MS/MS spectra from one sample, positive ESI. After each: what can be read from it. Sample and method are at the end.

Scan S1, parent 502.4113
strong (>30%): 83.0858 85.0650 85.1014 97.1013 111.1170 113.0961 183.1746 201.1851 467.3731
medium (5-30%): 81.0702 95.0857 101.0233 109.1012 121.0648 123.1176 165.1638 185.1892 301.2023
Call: Tentative composition C28H56NO6+. Eluted at 513 s.
Peak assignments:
m/z 81.0702 C6H9+
m/z 83.0858 C6H11+
m/z 85.0650 C5H9O+
m/z 85.1014 C6H13+
m/z 95.0857 C7H11+
m/z 97.1013 C7H13+
m/z 101.0233 C4H5O3+
m/z 109.1012 C8H13+
m/z 111.1170 C8H15+
m/z 113.0961 C7H13O+
m/z 121.0648 C8H9O+
m/z 123.1176 C9H15+
m/z 165.1638 C12H21+
m/z 183.1746 C12H23O+
m/z 185.1892 C12H25O+
m/z 201.1851 C12H25O2+
m/z 301.2023 C16H29O5+
m/z 467.3731 C28H51O5+ (loss of H2O + NH3)

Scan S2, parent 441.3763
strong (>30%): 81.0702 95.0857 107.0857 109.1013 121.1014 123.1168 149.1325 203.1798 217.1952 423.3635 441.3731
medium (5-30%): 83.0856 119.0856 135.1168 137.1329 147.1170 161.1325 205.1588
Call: Small ions: 161.1325 C12H17+, 149.1325 C11H17+, 147.1170 C11H15+, 137.1329 C10H17+, 135.1168 C10H15+, 123.1168 C9H15+, 121.1014 C9H13+, 119.0856 C9H11+, 109.1013 C8H13+, 107.0857 C8H11+, 95.0857 C7H11+, 83.0856 C6H11+, 81.0702 C6H9+. Eluted at 519 s.

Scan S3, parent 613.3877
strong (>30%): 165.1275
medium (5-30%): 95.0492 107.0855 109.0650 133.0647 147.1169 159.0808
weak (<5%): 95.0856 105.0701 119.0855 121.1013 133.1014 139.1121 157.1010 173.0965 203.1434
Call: Small ions: 165.1275 C11H17O+, 147.1169 C11H15+, 109.0650 C7H9O+, 107.0855 C8H11+, 95.0492 C6H7O+. Candidate ion formulas, none certain: C33H58O8P+ 0.44; C40H53O5+ 0.31. Eluted at 518 s.

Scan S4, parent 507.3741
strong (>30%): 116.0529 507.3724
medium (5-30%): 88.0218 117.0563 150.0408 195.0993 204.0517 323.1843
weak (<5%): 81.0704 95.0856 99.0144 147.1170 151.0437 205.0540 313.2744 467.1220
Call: Small ions: 147.1170 C11H15+, 95.0856 C7H11+, 81.0704 C6H9+. Eluted at 522 s.

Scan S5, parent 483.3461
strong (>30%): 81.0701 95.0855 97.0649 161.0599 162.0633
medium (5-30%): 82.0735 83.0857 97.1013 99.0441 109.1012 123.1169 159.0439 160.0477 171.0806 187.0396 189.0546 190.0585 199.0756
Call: Tentative composition C31H47O4+. A better scan would help confirm this. Eluted at 574 s.
Peak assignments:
m/z 81.0701 C6H9+
m/z 83.0857 C6H11+
m/z 95.0855 C7H11+
m/z 97.0649 C6H9O+
m/z 97.1013 C7H13+
m/z 99.0441 C5H7O2+
m/z 109.1012 C8H13+
m/z 123.1169 C9H15+
m/z 159.0439 C10H7O2+
m/z 161.0599 C10H9O2+
m/z 171.0806 C12H11O+
m/z 187.0396 C11H7O3+
m/z 189.0546 C11H9O3+
m/z 199.0756 C13H11O2+

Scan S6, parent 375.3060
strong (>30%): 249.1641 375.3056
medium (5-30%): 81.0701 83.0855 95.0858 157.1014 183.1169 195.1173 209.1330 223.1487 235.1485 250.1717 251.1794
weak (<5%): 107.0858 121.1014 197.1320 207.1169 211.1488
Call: Tentative composition C28H39+. A better scan would help confirm this. Eluted at 482 s.
Peak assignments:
m/z 81.0701 C6H9+
m/z 83.0855 C6H11+
m/z 95.0858 C7H11+
m/z 107.0858 C8H11+
m/z 121.1014 C9H13+
m/z 157.1014 C12H13+
m/z 183.1169 C14H15+ (loss of C14H24)
m/z 195.1173 C15H15+ (loss of C13H24)
m/z 197.1320 C15H17+ (loss of C13H22)
m/z 207.1169 C16H15+ (loss of C12H24)
m/z 209.1330 C16H17+ (loss of C12H22)
m/z 211.1488 C16H19+ (loss of C12H20)
m/z 223.1487 C17H19+ (loss of C11H20)
m/z 235.1485 C18H19+ (loss of C10H20)
m/z 249.1641 C19H21+ (loss of C9H18)
m/z 250.1717 C19H22+•
m/z 251.1794 C19H23+ (loss of C9H16)
m/z 375.3056 C28H39+ (precursor)

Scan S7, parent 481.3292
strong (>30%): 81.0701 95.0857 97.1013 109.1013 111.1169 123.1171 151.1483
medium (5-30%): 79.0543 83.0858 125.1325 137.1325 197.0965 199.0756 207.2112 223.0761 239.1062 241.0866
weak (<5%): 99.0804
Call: Small ions: 151.1483 C11H19+, 137.1325 C10H17+, 125.1325 C9H17+, 123.1171 C9H15+, 111.1169 C8H15+, 109.1013 C8H13+, 97.1013 C7H13+, 95.0857 C7H11+, 83.0858 C6H11+, 81.0701 C6H9+, 79.0543 C6H7+. Candidate ion formulas, none certain: C24H50O7P+ 0.23; C31H45O4+ 0.18; C26H45N2O6+ 0.13. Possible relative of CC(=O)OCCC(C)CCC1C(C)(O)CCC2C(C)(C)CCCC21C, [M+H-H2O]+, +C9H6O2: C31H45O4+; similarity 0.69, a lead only. Eluted at 527 s.

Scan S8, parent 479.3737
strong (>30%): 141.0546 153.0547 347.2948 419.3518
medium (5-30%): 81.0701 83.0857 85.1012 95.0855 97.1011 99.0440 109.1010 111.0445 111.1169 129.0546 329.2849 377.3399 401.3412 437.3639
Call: Likely formula C29H50O5 ([M+H]+, ion C29H51O5+). Eluted at 569 s.
Peak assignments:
m/z 81.0701 C6H9+
m/z 83.0857 C6H11+
m/z 85.1012 C6H13+
m/z 95.0855 C7H11+
m/z 97.1011 C7H13+
m/z 99.0440 C5H7O2+
m/z 109.1010 C8H13+
m/z 111.0445 C6H7O2+
m/z 111.1169 C8H15+
m/z 129.0546 C6H9O3+
m/z 141.0546 C7H9O3+
m/z 153.0547 C8H9O3+
m/z 329.2849 C23H37O+ (loss of C6H14O4)
m/z 347.2948 C23H39O2+ (loss of C6H12O3)
m/z 377.3399 C25H45O2+ (loss of C4H6O3)
m/z 401.3412 C27H45O2+ (loss of C2H6O3)
m/z 419.3518 C27H47O3+ (loss of C2H4O2)
m/z 437.3639 C27H49O4+ (loss of C2H2O)

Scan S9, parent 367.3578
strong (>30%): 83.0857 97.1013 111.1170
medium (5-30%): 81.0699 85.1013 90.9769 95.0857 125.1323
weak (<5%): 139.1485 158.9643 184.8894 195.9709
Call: Likely formula C24H46O2 ([M+H]+, ion C24H47O2+). Likely class: Fatty Acyls. Eluted at 576 s.
Candidates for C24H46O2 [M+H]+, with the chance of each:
CCCCCCCCCCCCC=CCCCCCCCCOC(C)=O (in silico): 10%
not listed: 90%
Peak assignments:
m/z 81.0699 C6H9+
m/z 83.0857 C6H11+
m/z 85.1013 C6H13+
m/z 95.0857 C7H11+
m/z 97.1013 C7H13+
m/z 111.1170 C8H15+
m/z 125.1323 C9H17+

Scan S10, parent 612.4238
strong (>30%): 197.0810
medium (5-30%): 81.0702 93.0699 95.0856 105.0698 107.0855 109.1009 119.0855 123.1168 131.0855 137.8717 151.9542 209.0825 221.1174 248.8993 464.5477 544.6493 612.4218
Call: Tentative composition C37H58NO6+. A better scan would help confirm this. Eluted at 579 s.
Peak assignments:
m/z 81.0702 C6H9+
m/z 93.0699 C7H9+
m/z 95.0856 C7H11+
m/z 105.0698 C8H9+
m/z 107.0855 C8H11+
m/z 109.1009 C8H13+
m/z 119.0855 C9H11+
m/z 123.1168 C9H15+
m/z 131.0855 C10H11+
m/z 197.0810 C10H13O4+
m/z 221.1174 C13H17O3+
m/z 612.4218 C37H58NO6+ (precursor)

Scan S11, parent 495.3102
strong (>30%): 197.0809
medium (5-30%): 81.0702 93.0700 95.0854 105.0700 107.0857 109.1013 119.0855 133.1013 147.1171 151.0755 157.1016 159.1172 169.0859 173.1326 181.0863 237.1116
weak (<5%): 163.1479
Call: Candidate ion formulas, none certain: C31H43O5+ 0.78. Assuming C31H43O5+: fragment formulas: 237.1116 C13H17O4+, 197.0809 C10H13O4+, 181.0863 C10H13O3+, 173.1326 C13H17+, 169.0859 C9H13O3+, 159.1172 C12H15+, 157.1016 C12H13+, 151.0755 C9H11O2+, 147.1171 C11H15+, 133.1013 C10H13+, 119.0855 C9H11+, 109.1013 C8H13+, 107.0857 C8H11+, 105.0700 C8H9+, 95.0854 C7H11+, 93.0700 C7H9+, 81.0702 C6H9+. Eluted at 502 s.

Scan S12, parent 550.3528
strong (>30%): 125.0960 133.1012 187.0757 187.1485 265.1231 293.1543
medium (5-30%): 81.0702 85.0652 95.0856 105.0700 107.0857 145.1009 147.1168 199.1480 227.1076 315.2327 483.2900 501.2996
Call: Candidate ion formulas, none certain: C34H48NO5+ 0.78. Assuming C34H48NO5+: fragment formulas: 501.2996 C33H41O4+, 483.2900 C33H39O3+, 315.2327 C21H31O2+, 293.1543 C20H21O2+, 265.1231 C18H17O2+, 227.1076 C15H15O2+, 199.1480 C15H19+, 187.1485 C14H19+, 187.0757 C12H11O2+, 147.1168 C11H15+, 145.1009 C11H13+, 133.1012 C10H13+, 125.0960 C8H13O+, 107.0857 C8H11+, 105.0700 C8H9+, 95.0856 C7H11+, 85.0652 C5H9O+, 81.0702 C6H9+. Eluted at 512 s.

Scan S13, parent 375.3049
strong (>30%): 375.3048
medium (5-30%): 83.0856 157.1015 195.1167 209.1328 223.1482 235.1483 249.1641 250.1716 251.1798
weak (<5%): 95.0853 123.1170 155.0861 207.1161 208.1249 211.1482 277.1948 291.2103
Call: Candidate ion formulas, none certain: C28H39+ 0.89. Assuming C28H39+: main product ions: 291.2103 C22H27+, 277.1948 C21H25+, 251.1798 C19H23+, 249.1641 C19H21+, 235.1483 C18H19+, 223.1482 C17H19+, 211.1482 C16H19+, 209.1328 C16H17+, 207.1161 C16H15+, 195.1167 C15H15+, 157.1015 C12H13+, 155.0861 C12H11+, 123.1170 C9H15+, 95.0853 C7H11+, 83.0856 C6H11+. Eluted at 555 s.

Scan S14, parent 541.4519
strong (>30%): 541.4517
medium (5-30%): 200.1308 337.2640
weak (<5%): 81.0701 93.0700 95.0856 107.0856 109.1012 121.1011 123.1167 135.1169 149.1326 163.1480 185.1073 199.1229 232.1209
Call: Tentatively Sandacrabin A, CC(C)=CCCC(C)=CCCC(C)=CCn1c(C=C(C)CCC=C(C)CCC=C(C)C)nc2cc(C)c(C)cc21 (C38H56N2, [M+H]+). Eluted at 537 s.
Candidates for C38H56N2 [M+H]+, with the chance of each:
Sandacrabin A, CC(C)=CCCC(C)=CCCC(C)=CCn1c(C=C(C)CCC=C(C)CCC=C(C)C)nc2cc(C)c(C)cc21: 63%
not listed: 37%
Peak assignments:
m/z 81.0701 C6H9+
m/z 93.0700 C7H9+
m/z 95.0856 C7H11+
m/z 107.0856 C8H11+
m/z 109.1012 C8H13+
m/z 121.1011 C9H13+
m/z 123.1167 C9H15+
m/z 135.1169 C10H15+
m/z 149.1326 C11H17+
m/z 163.1480 C12H19+
m/z 185.1073 C12H13N2+
m/z 199.1229 C13H15N2+
m/z 200.1308 C13H16N2+•
m/z 337.2640 C23H33N2+
m/z 541.4517 C38H57N2+ (precursor)

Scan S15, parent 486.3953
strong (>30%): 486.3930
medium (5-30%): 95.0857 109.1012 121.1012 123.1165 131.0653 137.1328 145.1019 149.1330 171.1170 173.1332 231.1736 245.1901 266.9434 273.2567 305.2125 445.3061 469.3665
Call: Tentative composition C31H52NO3+. Eluted at 528 s.
Candidates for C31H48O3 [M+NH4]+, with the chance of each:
Methyl oleanonate, COC(=O)C12CCC(C)(C)CC1C1=CCC3C4(C)CCC(=O)C(C)(C)C4CCC3(C)C1(C)CC2: 8%
methyl betulonate, C=C(C)C1CCC2(C(=O)OC)CCC3(C)C(CCC4C5(C)CCC(=O)C(C)(C)C5CCC43C)C12: 4%
COC(=O)C1(C)CCC2(C)CCC3(C)C(=CCC4C5(C)CCC(=O)C(C)(C)C5CCC43C)C2C1: 4%
not listed: 84%
Peak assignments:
m/z 95.0857 C7H11+
m/z 109.1012 C8H13+
m/z 121.1012 C9H13+
m/z 123.1165 C9H15+
m/z 137.1328 C10H17+
m/z 145.1019 C11H13+
m/z 149.1330 C11H17+
m/z 171.1170 C13H15+
m/z 173.1332 C13H17+
m/z 231.1736 C16H23O+
m/z 245.1901 C17H25O+
m/z 273.2567 C20H33+
m/z 305.2125 C19H29O3+ (loss of C12H23N)
m/z 469.3665 C31H49O3+ (loss of NH3)
m/z 486.3930 C31H52NO3+ (precursor)

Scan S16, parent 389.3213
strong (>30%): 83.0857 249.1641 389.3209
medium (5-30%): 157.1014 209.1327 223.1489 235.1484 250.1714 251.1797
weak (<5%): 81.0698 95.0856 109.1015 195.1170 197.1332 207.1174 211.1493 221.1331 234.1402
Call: Tentative composition C29H41+. Eluted at 453 s.
Peak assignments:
m/z 81.0698 C6H9+
m/z 83.0857 C6H11+
m/z 95.0856 C7H11+
m/z 109.1015 C8H13+
m/z 157.1014 C12H13+
m/z 195.1170 C15H15+ (loss of C14H26)
m/z 197.1332 C15H17+ (loss of C14H24)
m/z 207.1174 C16H15+ (loss of C13H26)
m/z 209.1327 C16H17+ (loss of C13H24)
m/z 211.1493 C16H19+ (loss of C13H22)
m/z 221.1331 C17H17+ (loss of C12H24)
m/z 223.1489 C17H19+ (loss of C12H22)
m/z 235.1484 C18H19+ (loss of C11H22)
m/z 249.1641 C19H21+ (loss of C10H20)
m/z 250.1714 C19H22+•
m/z 251.1797 C19H23+ (loss of C10H18)
m/z 389.3209 C29H41+ (precursor)

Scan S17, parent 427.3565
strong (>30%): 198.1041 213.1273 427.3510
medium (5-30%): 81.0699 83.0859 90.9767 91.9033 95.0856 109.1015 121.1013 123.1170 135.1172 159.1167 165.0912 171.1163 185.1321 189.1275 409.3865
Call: Candidate ion formulas, none certain: C29H47O2+ 0.64. Assuming C29H47O2+: fragments: 213.1273 C15H17O+, 189.1275 C13H17O+, 185.1321 C14H17+, 171.1163 C13H15+, 165.0912 C10H13O2+, 159.1167 C12H15+, 135.1172 C10H15+, 123.1170 C9H15+, 121.1013 C9H13+, 109.1015 C8H13+, 95.0856 C7H11+, 83.0859 C6H11+, 81.0699 C6H9+. Eluted at 567 s.

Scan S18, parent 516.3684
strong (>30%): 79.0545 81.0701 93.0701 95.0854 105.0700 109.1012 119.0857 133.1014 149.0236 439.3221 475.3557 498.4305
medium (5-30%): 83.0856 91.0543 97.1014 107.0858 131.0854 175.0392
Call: Small ions: 133.1014 C10H13+, 131.0854 C10H11+, 119.0857 C9H11+, 109.1012 C8H13+, 107.0858 C8H11+, 105.0700 C8H9+, 97.1014 C7H13+, 95.0854 C7H11+, 93.0701 C7H9+, 91.0543 C7H7+, 83.0856 C6H11+, 81.0701 C6H9+, 79.0545 C6H7+. Often a marker: 91.0543 (benzyl or tropylium); isomers are possible. Eluted at 561 s.

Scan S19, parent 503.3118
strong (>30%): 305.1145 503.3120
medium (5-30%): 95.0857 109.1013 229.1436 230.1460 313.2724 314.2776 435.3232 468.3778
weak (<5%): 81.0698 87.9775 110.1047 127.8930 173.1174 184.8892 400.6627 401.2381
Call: Small ions: 173.1174 C9H17O3+, 109.1013 C8H13+, 95.0857 C7H11+, 81.0698 C6H9+. Eluted at 530 s.

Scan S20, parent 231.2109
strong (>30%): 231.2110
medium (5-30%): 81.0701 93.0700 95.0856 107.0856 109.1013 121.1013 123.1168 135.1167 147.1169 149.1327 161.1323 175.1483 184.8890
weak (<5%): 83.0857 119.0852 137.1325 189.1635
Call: Composition C17H27+; not identified further. Eluted at 562 s.
Peak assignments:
m/z 81.0701 C6H9+ (loss of C11H18)
m/z 83.0857 C6H11+ (loss of C11H16)
m/z 93.0700 C7H9+ (loss of C10H18)
m/z 95.0856 C7H11+ (loss of C10H16)
m/z 107.0856 C8H11+ (loss of C9H16)
m/z 109.1013 C8H13+ (loss of C9H14)
m/z 119.0852 C9H11+ (loss of C8H16)
m/z 121.1013 C9H13+ (loss of C8H14)
m/z 123.1168 C9H15+ (loss of C8H12)
m/z 135.1167 C10H15+ (loss of C7H12)
m/z 137.1325 C10H17+ (loss of C7H10)
m/z 147.1169 C11H15+ (loss of C6H12)
m/z 149.1327 C11H17+ (loss of C6H10)
m/z 161.1323 C12H17+ (loss of C5H10)
m/z 175.1483 C13H19+ (loss of C4H8)
m/z 189.1635 C14H21+ (loss of C3H6)
m/z 231.2110 C17H27+ (precursor)

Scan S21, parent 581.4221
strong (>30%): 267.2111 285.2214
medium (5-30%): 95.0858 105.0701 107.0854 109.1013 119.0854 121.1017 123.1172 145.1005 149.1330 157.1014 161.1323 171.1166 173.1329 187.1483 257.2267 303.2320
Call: Small ions: 173.1329 C13H17+, 171.1166 C13H15+, 161.1323 C12H17+, 157.1014 C12H13+, 149.1330 C11H17+, 145.1005 C11H13+, 123.1172 C9H15+, 121.1017 C9H13+, 119.0854 C9H11+, 109.1013 C8H13+, 107.0854 C8H11+, 105.0701 C8H9+, 95.0858 C7H11+. Candidate ion formulas, none certain: C37H57O5+ 0.47. Eluted at 572 s.

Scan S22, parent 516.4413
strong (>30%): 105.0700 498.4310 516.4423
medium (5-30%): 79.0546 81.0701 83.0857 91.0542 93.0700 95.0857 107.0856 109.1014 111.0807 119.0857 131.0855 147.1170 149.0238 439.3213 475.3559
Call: Tentative composition C33H58NO3+. Eluted at 561 s.
Peak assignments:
m/z 79.0546 C6H7+
m/z 81.0701 C6H9+
m/z 83.0857 C6H11+
m/z 91.0542 C7H7+
m/z 93.0700 C7H9+
m/z 95.0857 C7H11+
m/z 105.0700 C8H9+
m/z 107.0856 C8H11+
m/z 109.1014 C8H13+
m/z 111.0807 C7H11O+
m/z 119.0857 C9H11+
m/z 131.0855 C10H11+
m/z 147.1170 C11H15+
m/z 149.0238 C8H5O3+
m/z 498.4310 C33H56NO2+ (loss of H2O)
m/z 516.4423 C33H58NO3+ (precursor)

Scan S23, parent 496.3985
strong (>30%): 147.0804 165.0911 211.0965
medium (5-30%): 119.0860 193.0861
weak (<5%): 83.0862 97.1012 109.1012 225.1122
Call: Likely formula C29H50O5 ([M+NH4]+, ion C29H54NO5+). A better scan would help confirm this. Eluted at 582 s.
Peak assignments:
m/z 119.0860 C9H11+
m/z 147.0804 C10H11O+
m/z 165.0911 C10H13O2+
m/z 193.0861 C11H13O3+
m/z 211.0965 C11H15O4+

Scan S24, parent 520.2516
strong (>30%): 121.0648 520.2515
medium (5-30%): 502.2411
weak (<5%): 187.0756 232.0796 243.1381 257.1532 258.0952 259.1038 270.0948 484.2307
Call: Mass differences fit H2O to 502.2411. Candidate ion formulas, none certain: C25H39NNaO9+ 0.81. The first would be C25H39NO9 as [M+Na]+. Assuming C25H39NNaO9+: fragment formulas: 502.2411 C25H37NNaO8+, 270.0948 C10H17NNaO6+, 259.1038 C8H19O9+, 258.0952 C9H17NNaO6+, 243.1381 C16H19O2+, 232.0796 C7H15NNaO6+, 187.0756 C12H11O2+, 121.0648 C8H9O+. Eluted at 505 s.

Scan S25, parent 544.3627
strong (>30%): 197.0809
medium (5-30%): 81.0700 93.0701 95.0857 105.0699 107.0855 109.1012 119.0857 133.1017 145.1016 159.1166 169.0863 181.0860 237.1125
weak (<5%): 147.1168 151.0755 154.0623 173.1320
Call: Candidate ion formulas, none certain: C32H50NO6+ 0.76. Assuming C32H50NO6+: peaks explained: 237.1125 C13H17O4+, 197.0809 C10H13O4+, 181.0860 C10H13O3+, 173.1320 C13H17+, 169.0863 C9H13O3+, 159.1166 C12H15+, 151.0755 C9H11O2+, 147.1168 C11H15+, 145.1016 C11H13+, 133.1017 C10H13+, 119.0857 C9H11+, 109.1012 C8H13+, 107.0855 C8H11+, 105.0699 C8H9+, 95.0857 C7H11+, 93.0701 C7H9+, 81.0700 C6H9+. Eluted at 501 s.

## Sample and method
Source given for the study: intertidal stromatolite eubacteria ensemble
MS platform: Q Exactive
Preparation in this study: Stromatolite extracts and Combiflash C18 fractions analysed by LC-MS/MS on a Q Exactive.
Sample: setting: intertidal pool
Project: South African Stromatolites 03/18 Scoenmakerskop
